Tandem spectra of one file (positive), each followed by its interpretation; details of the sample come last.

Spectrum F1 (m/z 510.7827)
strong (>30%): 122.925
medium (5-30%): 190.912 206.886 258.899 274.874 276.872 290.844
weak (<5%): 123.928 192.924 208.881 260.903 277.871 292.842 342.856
Reads as inorganic or metal-containing ion. Estimated probability 0.80. Elutes at 1.3 min.

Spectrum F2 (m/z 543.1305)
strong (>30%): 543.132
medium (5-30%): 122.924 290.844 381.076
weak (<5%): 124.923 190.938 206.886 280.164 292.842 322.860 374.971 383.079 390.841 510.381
Ion formula probably C21H28NaO15+. A better scan would help confirm this. Elutes at 1.3 min.

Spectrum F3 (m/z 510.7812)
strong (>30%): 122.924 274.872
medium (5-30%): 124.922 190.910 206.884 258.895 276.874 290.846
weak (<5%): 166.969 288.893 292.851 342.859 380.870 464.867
Reads as inorganic or metal-containing ion. Estimated probability 0.80. Elutes at 1.3 min.

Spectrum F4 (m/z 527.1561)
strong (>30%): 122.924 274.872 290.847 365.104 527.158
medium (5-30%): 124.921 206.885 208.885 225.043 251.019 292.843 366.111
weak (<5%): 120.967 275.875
Ion formula probably C18H32NaO16+. Much of the strong signal is not assigned to this ion. Elutes at 1.3 min.

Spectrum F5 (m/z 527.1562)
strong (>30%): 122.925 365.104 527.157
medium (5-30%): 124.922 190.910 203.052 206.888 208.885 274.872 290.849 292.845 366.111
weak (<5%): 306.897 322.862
C18H32NaO16+; most likely C18H32O16 as [M+Na]+. No structure assigned. Elutes at 1.3 min.

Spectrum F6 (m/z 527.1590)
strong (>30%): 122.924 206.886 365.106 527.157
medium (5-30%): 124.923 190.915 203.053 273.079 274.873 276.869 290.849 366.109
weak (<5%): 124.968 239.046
Ion formula C18H32NaO16+; adduct and structure open. A better scan would help confirm this. Elutes at 1.3 min.

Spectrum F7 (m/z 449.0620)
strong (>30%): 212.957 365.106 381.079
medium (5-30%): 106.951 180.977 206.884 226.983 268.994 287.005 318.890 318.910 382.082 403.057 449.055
Reads as inorganic or metal-containing ion. Estimated probability 0.65. Elutes at 1.3 min.

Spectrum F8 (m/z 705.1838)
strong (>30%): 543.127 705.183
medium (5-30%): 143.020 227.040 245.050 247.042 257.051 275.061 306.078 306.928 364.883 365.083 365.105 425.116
Ion formula probably C27H38NaO20+. A better scan would help confirm this. Elutes at 1.5 min.

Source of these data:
Organism: Nepenthes x ventrata
Mass spectrometer: Bruker Daltonics maXis series
Treatment: fed Drosophila melanogaster
Material: leaf blade
Method: concentrated injection, positive mode
Extract: polar (methanol buffer)
Time: 72 h
Dataset: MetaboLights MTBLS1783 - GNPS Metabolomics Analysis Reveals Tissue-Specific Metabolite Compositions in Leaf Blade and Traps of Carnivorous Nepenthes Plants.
